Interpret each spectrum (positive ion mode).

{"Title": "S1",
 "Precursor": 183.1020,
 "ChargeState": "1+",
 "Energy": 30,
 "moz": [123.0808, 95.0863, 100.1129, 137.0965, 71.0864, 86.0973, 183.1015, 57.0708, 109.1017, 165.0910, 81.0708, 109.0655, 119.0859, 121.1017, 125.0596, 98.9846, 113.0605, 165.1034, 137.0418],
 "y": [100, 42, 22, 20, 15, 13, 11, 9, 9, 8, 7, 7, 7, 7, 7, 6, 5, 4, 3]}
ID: Precursor loses C2H4O2 to 123.0808. By mass alone: 121.1017 C9H13+, 119.0859 C9H11+, 113.0605 C6H9O2+, 109.1017 C8H13+, 109.0655 C7H9O+, 95.0863 C7H11+, 81.0708 C6H9+, 71.0864 C5H11+, 57.0708 C4H9+. The spectrum may be mixed. tR 268 s.

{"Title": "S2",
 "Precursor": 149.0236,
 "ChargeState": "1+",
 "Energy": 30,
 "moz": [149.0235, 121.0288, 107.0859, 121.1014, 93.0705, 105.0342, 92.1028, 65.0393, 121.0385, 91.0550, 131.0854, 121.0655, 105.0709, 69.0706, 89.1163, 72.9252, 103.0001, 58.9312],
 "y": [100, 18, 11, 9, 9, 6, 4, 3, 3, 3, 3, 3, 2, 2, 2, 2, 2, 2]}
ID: The ion is C8H5O3+. May be an in-source fragment. tR 265 s.

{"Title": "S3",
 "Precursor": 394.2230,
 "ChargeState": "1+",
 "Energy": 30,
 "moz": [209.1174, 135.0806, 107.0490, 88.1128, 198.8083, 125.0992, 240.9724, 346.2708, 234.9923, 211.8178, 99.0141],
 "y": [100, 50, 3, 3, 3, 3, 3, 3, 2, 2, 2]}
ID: The ion is C21H32NO6+. A better scan would help confirm this. tR 267 s.

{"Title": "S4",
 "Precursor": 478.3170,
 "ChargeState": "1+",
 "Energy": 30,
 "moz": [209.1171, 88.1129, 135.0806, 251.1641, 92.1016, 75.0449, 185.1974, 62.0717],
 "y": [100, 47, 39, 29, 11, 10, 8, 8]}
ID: Tentative composition C27H44NO6+. The call may need more than this one scan. The spectrum may be mixed. tR 264 s.

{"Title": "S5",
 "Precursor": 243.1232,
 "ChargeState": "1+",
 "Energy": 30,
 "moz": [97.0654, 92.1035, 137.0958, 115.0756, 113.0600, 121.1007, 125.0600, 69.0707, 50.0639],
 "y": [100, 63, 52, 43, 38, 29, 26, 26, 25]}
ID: Tentative composition C12H19O5+. Another ion of the same compound would help confirm this. The spectrum may be mixed. tR 269 s.
Fragment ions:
- 69.0707 = C5H9+
- 97.0654 = C6H9O+
- 113.0600 = C6H9O2+
- 115.0756 = C6H11O2+
- 125.0600 = C7H9O2+

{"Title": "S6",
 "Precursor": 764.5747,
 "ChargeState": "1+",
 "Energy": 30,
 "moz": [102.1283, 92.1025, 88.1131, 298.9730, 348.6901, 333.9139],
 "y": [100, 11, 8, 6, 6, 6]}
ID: By mass alone: 102.1283 C6H16N+, 88.1131 C5H14N+. tR 267 s.

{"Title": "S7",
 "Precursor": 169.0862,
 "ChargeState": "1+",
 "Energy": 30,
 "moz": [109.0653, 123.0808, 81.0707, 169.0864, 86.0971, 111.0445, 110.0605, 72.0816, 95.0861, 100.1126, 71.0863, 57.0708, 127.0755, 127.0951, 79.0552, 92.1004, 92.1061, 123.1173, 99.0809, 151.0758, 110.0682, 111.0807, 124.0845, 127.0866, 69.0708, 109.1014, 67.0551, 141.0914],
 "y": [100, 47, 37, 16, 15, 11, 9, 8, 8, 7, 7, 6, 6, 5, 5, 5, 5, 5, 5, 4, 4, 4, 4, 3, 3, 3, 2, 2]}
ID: Precursor loses CH2O2 to 123.0808, C2H4O2 to 109.0653. By mass alone: 111.0445 C6H7O2+, 110.0605 C6H8NO+, 109.0653 C7H9O+, 95.0861 C7H11+, 81.0707 C6H9+, 79.0552 C6H7+, 71.0863 C5H11+, 57.0708 C4H9+. The spectrum may be mixed. tR 267 s.

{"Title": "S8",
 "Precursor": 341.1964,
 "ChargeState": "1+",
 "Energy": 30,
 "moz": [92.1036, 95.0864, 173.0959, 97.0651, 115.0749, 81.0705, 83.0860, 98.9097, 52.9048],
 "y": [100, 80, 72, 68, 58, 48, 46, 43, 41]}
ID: Tentative composition C18H29O6+. The call may need more than this one scan. The spectrum may be mixed. tR 267 s.

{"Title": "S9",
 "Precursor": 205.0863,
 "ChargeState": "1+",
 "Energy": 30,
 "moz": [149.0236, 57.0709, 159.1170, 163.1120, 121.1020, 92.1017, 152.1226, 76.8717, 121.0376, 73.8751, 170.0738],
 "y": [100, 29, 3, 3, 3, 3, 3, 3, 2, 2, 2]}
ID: Tentatively Monobutyl phthalate, CCCCOC(=O)c1ccccc1C(=O)O or a related isomer (C12H14O4, [M+H-H2O]+). The spectrum may be mixed. tR 266 s.
Fragment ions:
- 57.0709 = C4H9+
- 149.0236 = C8H5O3+ (loss of C4H8)
Ranked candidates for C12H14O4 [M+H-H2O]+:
- Monobutyl phthalate, CCCCOC(=O)c1ccccc1C(=O)O, p=48%
- none of these, p=52%

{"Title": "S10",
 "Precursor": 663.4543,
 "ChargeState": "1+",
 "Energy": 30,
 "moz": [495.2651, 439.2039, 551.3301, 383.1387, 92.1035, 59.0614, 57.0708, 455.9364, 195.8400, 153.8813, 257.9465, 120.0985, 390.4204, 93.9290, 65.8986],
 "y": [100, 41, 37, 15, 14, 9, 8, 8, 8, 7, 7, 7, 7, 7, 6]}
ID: The ion is C42H64O4P+. A better scan would help confirm this. tR 264 s.

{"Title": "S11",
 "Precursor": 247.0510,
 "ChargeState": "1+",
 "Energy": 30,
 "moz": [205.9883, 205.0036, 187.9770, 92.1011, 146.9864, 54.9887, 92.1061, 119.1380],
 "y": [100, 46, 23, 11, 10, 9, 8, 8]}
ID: Reads as inorganic or metal-containing ion. The spectrum may be mixed. tR 267 s.

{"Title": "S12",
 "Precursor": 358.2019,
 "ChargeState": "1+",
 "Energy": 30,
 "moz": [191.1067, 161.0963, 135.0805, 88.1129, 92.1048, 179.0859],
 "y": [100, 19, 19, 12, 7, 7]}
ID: The ion is C21H28NO4+. A better scan would help confirm this. tR 268 s.

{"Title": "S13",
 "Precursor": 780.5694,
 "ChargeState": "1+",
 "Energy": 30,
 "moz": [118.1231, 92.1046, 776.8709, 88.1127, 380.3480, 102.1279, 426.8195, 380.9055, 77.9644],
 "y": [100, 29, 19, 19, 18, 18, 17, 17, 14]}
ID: By mass alone: 118.1231 C6H16NO+, 102.1279 C6H16N+, 88.1127 C5H14N+. tR 266 s.

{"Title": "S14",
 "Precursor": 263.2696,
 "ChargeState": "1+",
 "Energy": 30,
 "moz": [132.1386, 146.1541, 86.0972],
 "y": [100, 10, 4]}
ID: The ion at 132.1386 would be the monomer if this is a proton-bound dimer. By mass alone: 146.1541 C8H20NO+, 132.1386 C7H18NO+. tR 268 s.

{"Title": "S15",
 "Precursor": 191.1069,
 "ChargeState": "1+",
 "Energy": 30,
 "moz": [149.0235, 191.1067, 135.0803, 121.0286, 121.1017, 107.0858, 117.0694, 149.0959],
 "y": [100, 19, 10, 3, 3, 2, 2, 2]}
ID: The ion is C12H15O2+. Another ion of the same compound would help confirm this. Some main peaks are unassigned, so the spectrum may be mixed. The spectrum may be mixed. tR 268 s.

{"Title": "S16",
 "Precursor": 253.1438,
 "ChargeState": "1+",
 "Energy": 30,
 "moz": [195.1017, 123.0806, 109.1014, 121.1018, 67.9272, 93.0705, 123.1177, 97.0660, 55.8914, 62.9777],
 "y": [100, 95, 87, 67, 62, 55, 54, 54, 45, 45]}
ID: Likely formula C14H20O4 ([M+H]+, ion C14H21O4+). A better scan would help confirm this. The spectrum may be mixed. tR 269 s.
Fragment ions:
- 93.0705 = C7H9+
- 97.0660 = C6H9O+
- 109.1014 = C8H13+
- 121.1018 = C9H13+
- 123.0806 = C8H11O+
- 123.1177 = C9H15+
Ranked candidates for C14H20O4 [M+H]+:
- dimethyl adamantane-1,3-dicarboxylate, COC(=O)C12CC3CC(C1)CC(C(=O)OC)(C3)C2, p=11%
- CC12C=CC(=O)C(C)(C)C1CC(C=CCO)OO2, p=4%
- none of these, p=85%

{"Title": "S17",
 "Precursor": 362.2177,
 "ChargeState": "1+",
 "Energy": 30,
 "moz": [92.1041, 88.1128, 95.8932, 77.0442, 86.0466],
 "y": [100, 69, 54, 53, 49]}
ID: Tentative composition C17H32NO7+. A better scan would help confirm this. Some main peaks are unassigned, so the spectrum may be mixed. tR 267 s.

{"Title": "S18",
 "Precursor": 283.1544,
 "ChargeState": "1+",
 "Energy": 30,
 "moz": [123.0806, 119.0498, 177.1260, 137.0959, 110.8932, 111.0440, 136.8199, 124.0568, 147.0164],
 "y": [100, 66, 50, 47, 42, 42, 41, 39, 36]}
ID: Tentative composition C15H23O5+. A better scan would help confirm this. The spectrum may be mixed. tR 266 s.

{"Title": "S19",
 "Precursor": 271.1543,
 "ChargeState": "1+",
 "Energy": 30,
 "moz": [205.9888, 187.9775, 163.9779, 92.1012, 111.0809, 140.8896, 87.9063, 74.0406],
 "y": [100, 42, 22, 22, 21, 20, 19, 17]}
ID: Tentative composition C14H23O5+. Another ion of the same compound would help confirm this. Some main peaks are unassigned, so the spectrum may be mixed. The spectrum may be mixed. tR 268 s.

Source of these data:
Source: Homo sapiens
MS platform: Thermo Q Exactive Orbitrap
Extract: methanol
Strain: A375
Method: positive ion mode, C18 reversed phase
Material: melanoma cells
Sample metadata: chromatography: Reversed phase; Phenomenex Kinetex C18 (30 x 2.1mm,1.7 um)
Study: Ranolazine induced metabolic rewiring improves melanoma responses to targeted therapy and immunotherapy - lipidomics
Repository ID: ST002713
